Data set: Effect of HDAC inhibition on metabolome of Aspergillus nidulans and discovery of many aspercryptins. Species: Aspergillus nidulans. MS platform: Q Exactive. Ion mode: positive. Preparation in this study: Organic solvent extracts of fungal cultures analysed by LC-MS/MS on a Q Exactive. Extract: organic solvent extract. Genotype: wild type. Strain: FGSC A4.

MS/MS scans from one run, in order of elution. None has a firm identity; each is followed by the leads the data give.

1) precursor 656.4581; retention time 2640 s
87.0446:3 89.0602:31[C4H9O2+] 133.0860:31[C6H13O3+] 177.1121:9[C8H17O4+] 185.1536:4 223.2054:2 267.2318:5[C17H31O2+] 269.2109:89[C16H29O3+] 270.2143:4 285.1846:4 313.2370:100[C18H33O4+] 314.2402:6 337.2495:5 339.2526:3 339.2887:2 357.2633:20[C20H37O5+] 401.2895:16 445.3159:8 450.3323:4 489.3422:4 533.3688:2 621.4212:3
Annotation: C32H66NO12+; most likely C32H62O12 as [M+NH4]+. No structure assigned.
Structure candidates for C32H62O12 [M+NH4]+, most likely first: O=C(O)CCCCCCCCCCCCCCC(=O)OCCOCCOCCOCCOCCOCCOCCOCCO (in silico) 0.16; other 0.84

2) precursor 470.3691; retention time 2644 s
57.0707:4[C4H9+] 69.0707:2 71.0863:24[C5H11+] 73.0655:5[C4H9O+] 85.1018:18[C6H13+] 87.0446:3 89.0603:100[C4H9O2+] 117.0913:6[C6H13O2+] 127.1483:7[C9H19+] 131.0703:2 133.0860:75[C6H13O3+] 135.1016:2 171.1743:7[C11H23O+] 177.1122:24[C8H17O4+] 195.1226:1 215.2006:12[C13H27O2+] 221.1384:4 239.1490:3 259.2268:7 283.1753:2 327.2012:11[C14H31O8+] 453.3420:9[C23H49O8+]
Annotation: [M+NH4]+ of C23H48O8; best candidate, uncertain: CCCCCCCCCOCCOCCOCCOCCOCCOCCOCCO. Class: Organooxygen compounds.
Structure candidates for C23H48O8 [M+NH4]+, most likely first: CCCCCCCCCOCCOCCOCCOCCOCCOCCOCCO 0.62; other 0.38

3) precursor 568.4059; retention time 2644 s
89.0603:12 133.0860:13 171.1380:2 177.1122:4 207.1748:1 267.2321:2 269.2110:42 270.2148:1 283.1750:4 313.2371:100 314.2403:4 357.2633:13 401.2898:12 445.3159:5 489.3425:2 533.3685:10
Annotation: Ion formula probably C28H58NO10+. Much of the strong signal is not assigned to this ion.

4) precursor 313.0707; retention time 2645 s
91.0547:100[C7H7+] 114.0917:5 131.1180:3 149.0234:49[C8H5O3+] 179.0339:23[C9H7O4+] 235.1481:10 239.1430:10 239.1794:5 251.0703:3 253.1225:5 253.1586:16 267.0652:12[C16H11O4+] 269.0808:7[C16H13O4+] 277.2162:5 281.1536:8 285.2211:3 295.0601:67[C17H11O5+] 295.1693:10 295.2057:5 295.2266:7 296.0635:3 313.0714:17[C17H13O6+ (precursor)]
Annotation: C17H13O6+; most likely C17H12O6 as [M+H]+. No structure assigned.

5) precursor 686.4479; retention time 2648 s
87.0447:1 89.0603:14[C4H9O2+] 133.0861:14[C6H13O3+] 177.1123:4[C8H17O4+] 211.1693:2 229.1590:1 255.1955:4[C15H27O3+] 271.2057:3 281.1902:2 281.2474:1 299.2216:2 307.2632:3 323.2588:1 324.2621:1 325.2738:15[C20H37O3+] 341.2113:3 342.2146:4 343.2268:100[C22H31O3+] 344.2302:5 386.2410:1 387.2531:5
Annotation: Ion formula probably C36H64NO11+.

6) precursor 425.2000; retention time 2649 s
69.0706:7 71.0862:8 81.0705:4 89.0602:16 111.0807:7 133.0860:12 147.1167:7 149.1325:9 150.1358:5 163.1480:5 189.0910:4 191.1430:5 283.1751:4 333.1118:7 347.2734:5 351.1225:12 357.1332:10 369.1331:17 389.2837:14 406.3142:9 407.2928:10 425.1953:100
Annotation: Low-mass fragments fit 163.1480 C12H19+, 149.1325 C11H17+, 147.1167 C11H15+, 111.0807 C7H11O+, 89.0602 C4H9O2+, 81.0705 C6H9+, 71.0862 C5H11+, 69.0706 C5H9+. Possible markers: 89.0602 (polyethylene glycol unit).

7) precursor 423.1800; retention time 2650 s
69.0706:20[C5H9+] 111.0807:46[C7H11O+] 147.1168:30[C11H15+] 149.1324:49[C11H17+] 161.1324:14[C12H17+] 163.1481:16[C12H19+] 173.1325:11[C13H17+] 179.0339:41[C9H7O4+] 189.0909:22[C12H13O2+] 191.1429:28[C13H19O+] 203.0701:11[C12H11O3+] 231.1742:17 283.0600:10[C16H11O5+] 295.0600:13[C17H11O5+] 313.0704:11[C17H13O6+] 337.1069:31[C20H17O5+] 339.1224:14[C20H19O5+] 355.1172:9[C20H19O6+] 367.1173:12[C21H19O6+] 405.1694:22[C25H25O5+] 405.3150:13 423.1799:100[C25H27O6+ (precursor)]
Annotation: Ion formula probably C25H27O6+.

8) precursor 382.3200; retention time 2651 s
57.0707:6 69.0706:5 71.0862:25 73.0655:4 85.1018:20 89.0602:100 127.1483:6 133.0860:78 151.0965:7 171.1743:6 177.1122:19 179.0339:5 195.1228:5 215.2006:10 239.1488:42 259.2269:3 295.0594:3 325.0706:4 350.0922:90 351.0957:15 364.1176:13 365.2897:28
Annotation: Low-mass fragments fit 127.1483 C9H19+, 89.0602 C4H9O2+, 85.1018 C6H13+, 71.0862 C5H11+, 69.0706 C5H9+, 57.0707 C4H9+. Possible markers: 89.0602 (polyethylene glycol unit).

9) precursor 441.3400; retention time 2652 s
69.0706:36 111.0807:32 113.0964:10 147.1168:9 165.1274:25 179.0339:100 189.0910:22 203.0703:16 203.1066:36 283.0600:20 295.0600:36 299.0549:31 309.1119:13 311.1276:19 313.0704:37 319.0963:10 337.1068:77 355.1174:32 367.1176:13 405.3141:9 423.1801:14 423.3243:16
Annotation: Low-mass fragments fit 147.1168 C11H15+, 113.0964 C7H13O+, 111.0807 C7H11O+, 69.0706 C5H9+.

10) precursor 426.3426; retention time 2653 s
57.0707:4 59.0500:3 69.0706:3 71.0863:24[C5H11+] 73.0655:4 85.1018:21[C6H13+] 87.0447:2 89.0602:100[C4H9O2+] 117.0913:5[C6H13O2+] 127.1483:5[C9H19+] 133.0860:69[C6H13O3+] 171.1744:6[C11H23O+] 177.1122:25[C8H17O4+] 195.1229:4[C8H19O5+] 215.2006:12[C13H27O2+] 239.1491:3 259.2269:5 283.1751:20[C12H27O7+] 369.1332:2 389.2838:3 407.2928:2 409.3156:16[C21H45O7+]
Annotation: [M+NH4]+ of C21H44O7; a weak lead is CCCCCCCCCOCCOCCOCCOCCOCCOCCO or something close to it.
Structure candidates for C21H44O7 [M+NH4]+, most likely first: CCCCCCCCCOCCOCCOCCOCCOCCOCCO 0.37; CC(C)CCCCCCOCCOCCOCCOCCOCCOCCO (in silico) 0.04; other 0.59

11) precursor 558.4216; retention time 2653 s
57.0707:4[C4H9+] 69.0706:3 71.0863:22[C5H11+] 73.0655:5[C4H9O+] 85.1018:18[C6H13+] 87.0446:5[C4H7O2+] 89.0603:100[C4H9O2+] 107.0706:2 117.0913:8[C6H13O2+] 127.1483:6[C9H19+] 131.0703:3 133.0860:74[C6H13O3+] 135.1017:2 171.1744:7[C11H23O+] 177.1122:24[C8H17O4+] 215.2005:9[C13H27O2+] 221.1384:4[C10H21O5+] 259.2267:5[C15H31O3+] 283.1751:2 328.2345:2 415.2533:2 541.3943:2
Annotation: [M+NH4]+ of C27H56O10; best candidate, uncertain: CCCCCCCCCOCCOCCOCCOCCOCCOCCOCCOCCOCCO. Class: Organooxygen compounds.
Structure candidates for C27H56O10 [M+NH4]+, most likely first: CCCCCCCCCOCCOCCOCCOCCOCCOCCOCCOCCOCCO 0.54; other 0.46

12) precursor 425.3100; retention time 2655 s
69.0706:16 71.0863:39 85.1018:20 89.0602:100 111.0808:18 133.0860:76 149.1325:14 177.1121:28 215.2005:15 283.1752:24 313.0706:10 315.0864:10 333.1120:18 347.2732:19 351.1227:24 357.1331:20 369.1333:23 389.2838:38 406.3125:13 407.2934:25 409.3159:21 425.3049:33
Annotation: Low-mass fragments fit 149.1325 C11H17+, 111.0808 C7H11O+, 89.0602 C4H9O2+, 85.1018 C6H13+, 71.0863 C5H11+, 69.0706 C5H9+. Possible markers: 89.0602 (polyethylene glycol unit). Ranked ion formulas (unconfirmed): C21H45O8+ (60% of fragment height).

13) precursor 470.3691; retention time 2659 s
57.0707:5[C4H9+] 69.0706:3 71.0863:23[C5H11+] 73.0655:5[C4H9O+] 85.1018:22[C6H13+] 87.0447:3 89.0603:100[C4H9O2+] 117.0913:6[C6H13O2+] 127.1483:7[C9H19+] 131.0704:2 133.0860:84[C6H13O3+] 135.1017:2 171.1744:7[C11H23O+] 177.1122:27[C8H17O4+] 195.1230:2 215.2007:11[C13H27O2+] 221.1386:4 239.1487:4 259.2267:7 283.1751:3 327.2012:13[C14H31O8+] 453.3412:11[C23H49O8+]
Annotation: [M+NH4]+ of C23H48O8; best candidate, uncertain: CCCCCCCCCOCCOCCOCCOCCOCCOCCOCCO. Class: Organooxygen compounds.
Structure candidates for C23H48O8 [M+NH4]+, most likely first: CCCCCCCCCOCCOCCOCCOCCOCCOCCOCCO 0.62; other 0.38

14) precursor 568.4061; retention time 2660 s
89.0603:19[C4H9O2+] 123.1170:2 131.0855:2 133.0860:17[C6H13O3+] 176.0706:2 177.1123:5[C8H17O4+] 185.1536:3 189.1638:2 207.1743:4 267.2319:4[C17H31O2+] 269.2110:100[C16H29O3+] 270.2146:4 283.1752:4 285.1848:5[C19H25O2+] 286.1881:2 313.2371:88 314.2407:3 357.2634:14 401.2898:14 445.3161:7 489.3421:4 533.3685:13[C28H53O9+]
Annotation: Ion formula probably C28H58NO10+.

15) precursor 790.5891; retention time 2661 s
57.0343:4[C3H5O+] 59.0499:100[C3H7O+] 87.0446:3 89.0603:5[C4H9O2+] 99.0809:4 101.0965:3 115.0757:9[C6H11O2+] 117.0913:79[C6H13O2+] 118.0947:1 133.0860:4 157.1223:1 175.1329:27[C9H19O3+] 184.0733:10[C9H12O4+•] 185.0766:1 233.1746:7[C12H25O4+] 269.2113:2 271.1691:2 301.2167:2 315.1955:2 325.0708:2 405.1659:1 467.3123:2
Annotation: Likely CC(O)COC(C)COC(C)COC(C)COC(C)COC(C)COC(C)COC(C)COC(C)COC(C)COC(C)COC(C)COC(C)CO (C39H80O14, [M+NH4]+). Class: Organooxygen compounds.
Structure candidates for C39H80O14 [M+NH4]+, most likely first: CC(O)COC(C)COC(C)COC(C)COC(C)COC(C)COC(C)COC(C)COC(C)COC(C)COC(C)COC(C)COC(C)CO 0.76; other 0.24

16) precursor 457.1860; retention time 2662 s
69.0706:27[C5H9+] 85.0654:6[C5H9O+] 113.0965:5[C7H13O+] 123.0444:7[C7H7O2+] 135.0442:6[C8H7O2+] 177.0910:5[C11H13O2+] 179.0340:100[C9H7O4+] 203.1067:36[C13H15O2+] 239.0704:6[C15H11O3+] 251.0703:9[C16H11O3+] 255.0653:9[C15H11O4+] 267.0652:22[C16H11O4+] 269.0810:8[C16H13O4+] 283.0602:51[C16H11O5+] 295.0602:35[C17H11O5+] 301.0707:15[C16H13O6+] 309.1122:6[C19H17O4+] 311.1276:7[C19H19O4+] 313.0706:16[C17H13O6+] 337.1071:26[C20H17O5+] 355.1176:9[C20H19O6+] 367.1178:10[C21H19O6+]
Annotation: C25H29O8+; most likely C25H28O8 as [M+H]+. No structure assigned.

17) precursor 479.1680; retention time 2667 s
69.0706:9[C5H9+] 89.0603:7[C4H9O2+] 131.0856:4[C10H11+] 133.0861:7[C6H13O3+] 165.1273:4[C11H17O+] 171.0053:11 174.0288:24[C8H7NaO3+•] 175.0366:60[C8H8NaO3+] 189.0158:16[C8H6NaO4+] 243.0992:13[C13H16NaO3+] 283.0602:12[C16H11O5+] 284.2299:4 293.0419:44[C15H10NaO5+] 294.0497:5 295.0576:17[C15H12NaO5+] 305.0420:27[C16H10NaO5+] 322.0446:10[C16H11NaO6+•] 323.0525:100[C16H12NaO6+] 324.0584:5 337.2733:6 351.1952:6 461.2210:4
Annotation: C25H28NaO8+; most likely C25H28O8 as [M+Na]+. No structure assigned.

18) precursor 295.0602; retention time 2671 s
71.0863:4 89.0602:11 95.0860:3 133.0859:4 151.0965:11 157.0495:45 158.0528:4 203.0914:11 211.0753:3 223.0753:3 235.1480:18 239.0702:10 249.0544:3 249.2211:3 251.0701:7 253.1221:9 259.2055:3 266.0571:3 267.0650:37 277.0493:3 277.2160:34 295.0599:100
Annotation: C17H11O5+; most likely C17H10O5 as [M+H]+. No structure assigned.

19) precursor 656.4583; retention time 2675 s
87.0447:3 89.0602:32[C4H9O2+] 101.0600:3 133.0860:32[C6H13O3+] 177.1121:9[C8H17O4+] 185.1535:9[C11H21O2+] 225.1849:3 267.2317:7[C17H31O2+] 269.2109:100[C16H29O3+] 270.2145:4 299.2214:4 313.2370:87[C18H33O4+] 314.2404:4 337.2481:3 339.2538:4[C20H35O4+] 339.2890:6[C21H39O3+] 343.2265:13[C22H31O3+] 357.2632:19[C20H37O5+] 401.2897:20 445.3158:10 489.3418:4 621.4205:5[C32H61O11+]
Annotation: C32H66NO12+; most likely C32H62O12 as [M+NH4]+. No structure assigned.
Structure candidates for C32H62O12 [M+NH4]+, most likely first: O=C(O)CCCCCCCCCCCCCCC(=O)OCCOCCOCCOCCOCCOCCOCCOCCO (in silico) 0.16; other 0.84

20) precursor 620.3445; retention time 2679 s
72.0815:39[C4H10N+] 117.1025:11[C5H13N2O+] 136.0757:14[C8H10NO+] 146.0601:7[C9H8NO+] 171.1492:9[C9H19N2O+] 174.0550:11[C10H8NO2+] 199.1441:21[C10H19N2O2+] 214.1226:10[C14H16NO+] 235.1440:49[C13H19N2O2+] 242.1174:12[C15H16NO2+] 259.1441:9[C15H19N2O2+] 263.1389:100[C14H19N2O3+] 290.1497:30[C15H20N3O3+] 317.1860:6[C18H25N2O3+] 332.1602:23[C17H22N3O4+] 354.1447:10[C19H20N3O4+] 358.2124:9[C20H28N3O3+] 360.1552:13[C18H22N3O5+] 362.2072:20[C19H28N3O4+] 431.2288:8[C22H31N4O5+] 453.2132:17[C24H29N4O5+] 521.2758:6[C29H37N4O5+]
Annotation: C34H46N5O6+; most likely C34H45N5O6 as [M+H]+. No structure assigned. Class: Carboxylic acids and derivatives.
Structure candidates for C34H45N5O6 [M+H]+, most likely first: C=CC(C)(C)Nc1ccccc1C(=O)CC1NC(=O)C(C(C)C)NC(=O)C(C(C)C)NC(=O)C(Cc2ccc(O)cc2)NC1=O (in silico) 0.12; other 0.88

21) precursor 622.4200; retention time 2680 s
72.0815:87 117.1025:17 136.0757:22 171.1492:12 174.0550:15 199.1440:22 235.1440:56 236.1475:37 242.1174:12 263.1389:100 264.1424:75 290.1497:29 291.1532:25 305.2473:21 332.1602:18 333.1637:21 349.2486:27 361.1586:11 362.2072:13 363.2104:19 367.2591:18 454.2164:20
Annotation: Low-mass fragments fit 117.1025 C5H13N2O+, 72.0815 C4H10N+.

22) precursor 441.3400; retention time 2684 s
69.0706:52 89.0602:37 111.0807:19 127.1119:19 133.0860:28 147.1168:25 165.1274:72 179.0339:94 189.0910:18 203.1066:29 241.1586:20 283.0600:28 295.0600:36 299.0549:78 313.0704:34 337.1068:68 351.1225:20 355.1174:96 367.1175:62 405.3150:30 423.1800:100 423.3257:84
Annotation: Low-mass fragments fit 147.1168 C11H15+, 111.0807 C7H11O+, 89.0602 C4H9O2+, 69.0706 C5H9+. Possible markers: 89.0602 (polyethylene glycol unit).
